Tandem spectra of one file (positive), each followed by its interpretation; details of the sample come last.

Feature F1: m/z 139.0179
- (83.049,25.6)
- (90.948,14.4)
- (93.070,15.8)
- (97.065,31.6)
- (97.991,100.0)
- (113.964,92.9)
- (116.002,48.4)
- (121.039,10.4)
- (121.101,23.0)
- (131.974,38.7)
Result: Unknown. RT = 340 s

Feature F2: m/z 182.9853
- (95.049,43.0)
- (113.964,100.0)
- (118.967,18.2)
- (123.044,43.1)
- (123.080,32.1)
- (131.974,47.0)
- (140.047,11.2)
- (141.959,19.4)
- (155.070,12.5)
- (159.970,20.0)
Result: Likely iron adduct ion: FeC5H7N2O2+. This scan alone may not settle the call. RT = 336 s

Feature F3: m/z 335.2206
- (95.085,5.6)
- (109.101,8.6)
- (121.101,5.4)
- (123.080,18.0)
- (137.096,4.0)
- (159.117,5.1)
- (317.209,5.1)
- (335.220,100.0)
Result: Neutral losses: H2O to 317.209. Tentative formulas, best first: C20H31O4+ (88% of fragment height); C18H32NaO4+ (100% of fragment height). Top candidate: [M+H]+ of C20H30O4. Assuming C20H31O4+: fragments: 159.117 C12H15+, 137.096 C9H13O+, 123.080 C8H11O+, 121.101 C9H13+, 109.101 C8H13+, 95.085 C7H11+. RT = 323 s

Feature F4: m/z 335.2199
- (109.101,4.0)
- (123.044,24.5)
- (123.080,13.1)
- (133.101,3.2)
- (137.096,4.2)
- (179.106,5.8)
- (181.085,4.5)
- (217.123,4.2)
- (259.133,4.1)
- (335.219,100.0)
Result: Fragments with one fitting formula: 137.096 C9H13O+, 133.101 C10H13+, 123.044 C7H7O2+, 109.101 C8H13+. Tentative formulas, best first: C18H32NaO4+ (68% of fragment height). RT = 328 s

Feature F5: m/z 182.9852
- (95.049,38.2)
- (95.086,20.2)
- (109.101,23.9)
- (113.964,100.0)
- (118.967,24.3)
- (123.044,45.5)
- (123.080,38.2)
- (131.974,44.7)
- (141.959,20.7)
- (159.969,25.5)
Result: Likely iron adduct ion: FeC5H7N2O2+. This scan alone may not settle the call. RT = 329 s

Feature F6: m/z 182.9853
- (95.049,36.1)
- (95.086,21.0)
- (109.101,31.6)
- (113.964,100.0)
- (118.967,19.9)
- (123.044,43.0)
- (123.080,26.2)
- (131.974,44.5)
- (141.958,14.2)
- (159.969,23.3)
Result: Likely iron adduct ion: FeC5H7N2O2+. This scan alone may not settle the call. RT = 322 s

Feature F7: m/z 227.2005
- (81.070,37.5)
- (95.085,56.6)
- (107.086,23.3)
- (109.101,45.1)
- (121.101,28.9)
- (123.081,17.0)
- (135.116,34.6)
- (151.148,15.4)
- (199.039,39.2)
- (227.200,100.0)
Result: Likely formula C14H26O2 ([M+H]+, ion C14H27O2+). RT = 333 s.
Chance of each structure for C14H26O2 [M+H]+: 14-hydroxytetradec-9-en-2-one, CC(=O)CCCCCCC=CCCCCO: 0.12 | something else: 0.88
Peaks: 81.070 C6H9+ | 95.085 C7H11+ | 107.086 C8H11+ | 109.101 C8H13+ | 121.101 C9H13+ | 123.081 C8H11O+ | 151.148 C11H19+ | 227.200 C14H27O2+ precursor

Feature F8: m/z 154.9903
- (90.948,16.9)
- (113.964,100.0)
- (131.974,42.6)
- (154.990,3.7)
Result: Reads as inorganic or metal-containing ion. RT = 344 s

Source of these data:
Instrument: Q Exactive
Study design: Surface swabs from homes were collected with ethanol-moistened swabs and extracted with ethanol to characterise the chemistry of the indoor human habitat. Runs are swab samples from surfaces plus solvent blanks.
Run details: run type: blank
Title: Homechem LCMS data
Tags: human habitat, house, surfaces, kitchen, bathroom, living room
